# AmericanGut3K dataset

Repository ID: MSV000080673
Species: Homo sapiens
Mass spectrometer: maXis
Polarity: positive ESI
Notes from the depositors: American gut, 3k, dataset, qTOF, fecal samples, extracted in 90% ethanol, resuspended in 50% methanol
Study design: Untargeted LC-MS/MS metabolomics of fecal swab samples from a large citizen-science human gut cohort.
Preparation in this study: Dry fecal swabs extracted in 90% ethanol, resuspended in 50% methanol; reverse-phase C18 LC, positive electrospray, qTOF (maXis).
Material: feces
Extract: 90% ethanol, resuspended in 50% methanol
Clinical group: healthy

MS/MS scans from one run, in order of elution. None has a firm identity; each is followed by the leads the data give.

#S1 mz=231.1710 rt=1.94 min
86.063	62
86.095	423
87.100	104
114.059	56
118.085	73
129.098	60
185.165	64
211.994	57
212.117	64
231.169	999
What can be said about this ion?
Losses from the precursor: CH2O2 to 185.165. Likely formula C11H22N2O3 ([M+H]+, ion C11H23N2O3+).

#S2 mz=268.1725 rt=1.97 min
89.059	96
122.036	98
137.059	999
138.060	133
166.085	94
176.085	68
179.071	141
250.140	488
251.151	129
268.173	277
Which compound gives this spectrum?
Low-mass fragments fit 89.059 C4H9O2+. Formula: undetermined. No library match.

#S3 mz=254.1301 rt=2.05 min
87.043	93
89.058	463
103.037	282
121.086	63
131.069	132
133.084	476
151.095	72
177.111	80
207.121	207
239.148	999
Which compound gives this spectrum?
Formula: undetermined. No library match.

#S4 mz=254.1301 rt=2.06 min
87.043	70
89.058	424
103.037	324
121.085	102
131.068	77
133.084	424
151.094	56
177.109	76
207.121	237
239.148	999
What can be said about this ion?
Formula: undetermined. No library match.

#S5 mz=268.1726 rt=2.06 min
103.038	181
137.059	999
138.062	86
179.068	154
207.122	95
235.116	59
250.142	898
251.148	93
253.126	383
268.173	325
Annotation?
Formula: undetermined. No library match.

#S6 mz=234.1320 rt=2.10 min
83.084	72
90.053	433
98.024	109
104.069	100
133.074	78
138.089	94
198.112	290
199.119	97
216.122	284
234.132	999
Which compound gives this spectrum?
Losses from the precursor: H2O to 216.122. Composition C10H20NO5+; not identified further. A better scan would help confirm this.

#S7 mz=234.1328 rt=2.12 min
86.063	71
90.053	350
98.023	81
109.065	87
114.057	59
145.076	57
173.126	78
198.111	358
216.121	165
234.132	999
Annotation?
Losses from the precursor: 2 H2O to 198.111. Likely formula C10H19NO5 ([M+H]+, ion C10H20NO5+).

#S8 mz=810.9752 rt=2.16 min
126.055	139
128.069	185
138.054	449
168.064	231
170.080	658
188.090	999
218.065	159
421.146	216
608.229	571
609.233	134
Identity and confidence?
Low-mass fragments fit 126.055 C6H8NO2+. Formula: undetermined. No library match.

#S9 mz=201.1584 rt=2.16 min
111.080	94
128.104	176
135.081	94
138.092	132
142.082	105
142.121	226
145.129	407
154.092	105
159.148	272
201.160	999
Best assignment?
Losses from the precursor: C2H2O to 159.148. Ion formula probably C10H21N2O2+.

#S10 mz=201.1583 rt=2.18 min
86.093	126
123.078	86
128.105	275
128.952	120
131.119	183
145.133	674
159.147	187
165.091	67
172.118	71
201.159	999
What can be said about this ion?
Losses from the precursor: C2H2O to 159.147. Ion formula probably C10H21N2O2+. A better scan would help confirm this.

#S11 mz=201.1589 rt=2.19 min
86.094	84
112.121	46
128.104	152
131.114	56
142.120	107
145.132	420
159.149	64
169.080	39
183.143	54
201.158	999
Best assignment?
Losses from the precursor: C2H2O to 159.149. [M+H]+ of C10H20N2O2; a weak lead is CCC(=O)NCCCCCNC(C)=O or something close to it. This structure is predicted, not taken from a compound database.

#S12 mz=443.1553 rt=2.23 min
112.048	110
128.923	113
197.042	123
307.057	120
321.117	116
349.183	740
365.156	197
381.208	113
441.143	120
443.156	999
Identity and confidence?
[M+H]+ of C24H27ClN2O2S; best candidate, uncertain: Zuclopenthixol acetate, CC(=O)OCCN1CCN(CCC=C2c3ccccc3Sc3ccc(Cl)cc32)CC1. (p = 0.58).
Ranked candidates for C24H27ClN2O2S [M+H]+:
- Zuclopenthixol acetate, CC(=O)OCCN1CCN(CCC=C2c3ccccc3Sc3ccc(Cl)cc32)CC1, p=0.58
- not listed, p=0.42

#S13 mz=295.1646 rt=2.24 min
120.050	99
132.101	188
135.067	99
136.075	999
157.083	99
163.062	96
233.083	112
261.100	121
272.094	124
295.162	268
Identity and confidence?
Likely formula C15H22N2O4 ([M+H]+, ion C15H23N2O4+). A better scan would help confirm this. (p = 0.88)

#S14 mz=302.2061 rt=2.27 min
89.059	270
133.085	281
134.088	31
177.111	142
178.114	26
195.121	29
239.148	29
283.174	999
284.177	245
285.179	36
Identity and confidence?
Probably not a sample metabolite as such: magnesium adduct ion, MgC16H31O2Na+. (p = 0.53)

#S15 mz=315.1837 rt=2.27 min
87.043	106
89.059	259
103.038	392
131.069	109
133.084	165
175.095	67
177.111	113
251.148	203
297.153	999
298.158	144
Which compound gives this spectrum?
Probably not a sample metabolite as such: magnesium adduct ion, MgC15H31O3S+. (p = 0.50)

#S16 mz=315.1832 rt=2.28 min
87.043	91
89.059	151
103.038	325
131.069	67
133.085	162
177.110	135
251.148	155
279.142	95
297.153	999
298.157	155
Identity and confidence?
Probably not a sample metabolite as such: magnesium adduct ion, MgC15H31O3S+. (p = 0.50)

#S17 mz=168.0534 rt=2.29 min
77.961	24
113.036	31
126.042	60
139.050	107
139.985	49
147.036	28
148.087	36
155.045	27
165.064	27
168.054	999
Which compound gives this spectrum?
Losses from the precursor: C2H2O to 126.042. Low-mass fragments fit 155.045 C6H7N2O3+. Formula: undetermined. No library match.

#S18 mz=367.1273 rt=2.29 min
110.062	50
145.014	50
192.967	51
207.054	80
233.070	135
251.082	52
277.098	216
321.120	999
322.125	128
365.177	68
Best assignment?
Losses from the precursor: CH2O2 to 321.120. Ion formula probably C20H19N2O5+. A better scan would help confirm this.

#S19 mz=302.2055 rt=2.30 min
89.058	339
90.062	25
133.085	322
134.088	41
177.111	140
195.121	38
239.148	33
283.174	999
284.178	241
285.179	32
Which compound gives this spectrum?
Probably not a sample metabolite as such: magnesium adduct ion, MgC16H31O2Na+. (p = 0.53)

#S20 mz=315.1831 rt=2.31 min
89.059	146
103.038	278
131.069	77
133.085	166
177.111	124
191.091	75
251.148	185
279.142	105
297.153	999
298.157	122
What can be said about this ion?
Probably not a sample metabolite as such: magnesium adduct ion, MgC15H31O3S+. (p = 0.50)

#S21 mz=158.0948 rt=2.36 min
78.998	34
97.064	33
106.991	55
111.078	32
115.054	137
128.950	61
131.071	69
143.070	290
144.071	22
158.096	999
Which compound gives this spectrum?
Low-mass fragments fit 131.071 C6H11O3+, 115.054 C9H7+. Formula: undetermined. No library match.

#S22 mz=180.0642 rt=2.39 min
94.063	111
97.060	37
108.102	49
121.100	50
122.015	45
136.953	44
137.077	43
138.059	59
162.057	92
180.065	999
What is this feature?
Losses from the precursor: C3H2O3 to 94.063. Composition C9H10NO3+; not identified further. A better scan would help confirm this.

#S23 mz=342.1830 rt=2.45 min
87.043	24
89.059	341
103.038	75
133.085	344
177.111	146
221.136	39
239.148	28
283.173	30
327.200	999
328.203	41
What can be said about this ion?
Probably not a sample metabolite as such: magnesium adduct ion, MgC18H28N3S+. (p = 0.64)

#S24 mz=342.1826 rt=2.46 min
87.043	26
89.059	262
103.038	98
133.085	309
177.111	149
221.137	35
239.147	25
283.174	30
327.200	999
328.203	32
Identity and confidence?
Probably not a sample metabolite as such: magnesium adduct ion, MgC18H28N3S+. (p = 0.64)

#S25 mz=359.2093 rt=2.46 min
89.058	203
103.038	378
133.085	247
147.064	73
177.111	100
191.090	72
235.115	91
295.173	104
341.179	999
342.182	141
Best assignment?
Probably not a sample metabolite as such: magnesium adduct ion, MgC17H35O4S+. (p = 0.81)

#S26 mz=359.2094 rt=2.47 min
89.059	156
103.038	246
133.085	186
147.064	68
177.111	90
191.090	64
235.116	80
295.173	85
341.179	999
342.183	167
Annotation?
Probably not a sample metabolite as such: magnesium adduct ion, MgC17H35O4S+. (p = 0.81)

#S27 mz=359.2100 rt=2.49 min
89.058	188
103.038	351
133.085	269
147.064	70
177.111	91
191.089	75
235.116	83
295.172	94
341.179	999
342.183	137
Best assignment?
Probably not a sample metabolite as such: magnesium adduct ion, MgC17H35O4S+. (p = 0.81)

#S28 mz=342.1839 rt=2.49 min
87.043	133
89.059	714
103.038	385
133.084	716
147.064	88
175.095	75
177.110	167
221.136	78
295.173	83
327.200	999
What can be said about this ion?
Probably not a sample metabolite as such: magnesium adduct ion, MgC18H28N3S+. (p = 0.64)

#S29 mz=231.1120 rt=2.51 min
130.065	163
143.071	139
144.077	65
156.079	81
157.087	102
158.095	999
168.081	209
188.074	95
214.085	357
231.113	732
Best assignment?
Losses from the precursor: NH3 to 214.085. Composition C13H15N2O2+; not identified further. A better scan would help confirm this.

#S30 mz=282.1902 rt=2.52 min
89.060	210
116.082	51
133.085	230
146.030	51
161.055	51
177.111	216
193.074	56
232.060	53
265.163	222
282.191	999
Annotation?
Losses from the precursor: NH3 to 265.163. Ion formula probably C12H28NO6+.

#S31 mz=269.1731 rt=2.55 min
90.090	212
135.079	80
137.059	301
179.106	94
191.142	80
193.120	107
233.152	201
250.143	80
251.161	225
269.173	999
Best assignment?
Losses from the precursor: H2O to 251.161, 2 H2O to 233.152. Ion formula probably C15H25O4+. (p = 0.79)

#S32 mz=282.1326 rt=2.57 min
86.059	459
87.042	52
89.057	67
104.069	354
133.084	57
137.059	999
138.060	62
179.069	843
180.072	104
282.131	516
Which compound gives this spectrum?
Ion formula probably C14H20NO5+. A better scan would help confirm this. (p = 0.58)

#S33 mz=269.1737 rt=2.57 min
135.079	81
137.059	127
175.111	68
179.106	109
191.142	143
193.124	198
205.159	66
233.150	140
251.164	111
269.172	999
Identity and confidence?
Losses from the precursor: H2O to 251.164. Likely formula C15H24O4 ([M+H]+, ion C15H25O4+). (p = 0.83).
Ranked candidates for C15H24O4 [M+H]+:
- Deoxydihydro-artemisinin, CC1CCC2C(C)C(O)OC3OC4(C)CCC1C32O4, p=0.10
- CC1CCC2C(C)COC3OC4(C)CCC1C32OO4, p=0.03
- not listed, p=0.87

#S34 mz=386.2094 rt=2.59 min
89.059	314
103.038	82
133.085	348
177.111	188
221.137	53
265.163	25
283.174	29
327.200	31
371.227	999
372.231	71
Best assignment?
Probably not a sample metabolite as such: magnesium adduct ion, MgC13H34N2O9+. A better scan would help confirm this. (p = 0.72)
